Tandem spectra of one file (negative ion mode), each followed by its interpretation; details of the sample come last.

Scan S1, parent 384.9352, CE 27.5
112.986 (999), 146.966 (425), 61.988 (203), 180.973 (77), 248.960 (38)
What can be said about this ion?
Reads as inorganic or metal-containing ion.

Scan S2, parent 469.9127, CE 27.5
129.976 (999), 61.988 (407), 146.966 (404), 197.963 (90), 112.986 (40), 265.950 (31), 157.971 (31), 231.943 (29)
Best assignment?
Reads as inorganic or metal-containing ion.

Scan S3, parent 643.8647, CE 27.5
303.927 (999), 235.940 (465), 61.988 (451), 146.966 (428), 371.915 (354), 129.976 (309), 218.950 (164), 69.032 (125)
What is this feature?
Reads as inorganic or metal-containing ion.

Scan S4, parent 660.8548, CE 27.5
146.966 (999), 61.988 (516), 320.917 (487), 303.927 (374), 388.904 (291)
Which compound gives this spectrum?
Reads as inorganic or metal-containing ion.

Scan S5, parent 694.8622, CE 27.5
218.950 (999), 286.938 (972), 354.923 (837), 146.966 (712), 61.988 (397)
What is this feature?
Reads as inorganic or metal-containing ion.

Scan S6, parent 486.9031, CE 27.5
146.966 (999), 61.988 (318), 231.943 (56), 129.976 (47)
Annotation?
Probably not a sample metabolite as such: salt cluster ion, C5H5N2O16Na6-.

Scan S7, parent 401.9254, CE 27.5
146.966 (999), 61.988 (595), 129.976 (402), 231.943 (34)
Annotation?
Probably not a sample metabolite as such: salt cluster ion, C5H5NO13Na5-.

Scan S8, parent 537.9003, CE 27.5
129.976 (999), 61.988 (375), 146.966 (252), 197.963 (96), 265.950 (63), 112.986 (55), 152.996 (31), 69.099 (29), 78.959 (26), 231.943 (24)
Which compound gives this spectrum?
Reads as inorganic or metal-containing ion.

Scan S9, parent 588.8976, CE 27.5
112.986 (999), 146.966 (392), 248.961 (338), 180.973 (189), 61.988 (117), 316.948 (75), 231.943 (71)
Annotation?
Reads as inorganic or metal-containing ion.

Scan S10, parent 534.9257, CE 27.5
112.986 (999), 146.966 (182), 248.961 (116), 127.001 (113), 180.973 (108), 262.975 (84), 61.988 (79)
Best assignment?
Reads as inorganic or metal-containing ion.

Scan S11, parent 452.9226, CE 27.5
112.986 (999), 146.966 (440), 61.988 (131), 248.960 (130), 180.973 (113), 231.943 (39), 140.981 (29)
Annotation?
Reads as inorganic or metal-containing ion.

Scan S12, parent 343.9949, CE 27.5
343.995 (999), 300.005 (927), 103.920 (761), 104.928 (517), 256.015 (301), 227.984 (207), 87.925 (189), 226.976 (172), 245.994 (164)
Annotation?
Reads as inorganic or metal-containing ion.

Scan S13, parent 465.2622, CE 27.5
255.234 (999), 152.996 (574), 78.959 (403, O3P-)
Which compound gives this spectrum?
Ion C22H42O8P-, likely [M-H]- of C22H43O8P; structure open.

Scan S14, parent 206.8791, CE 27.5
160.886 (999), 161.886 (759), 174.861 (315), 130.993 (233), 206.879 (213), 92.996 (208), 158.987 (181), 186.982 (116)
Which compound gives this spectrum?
Reads as inorganic or metal-containing ion.
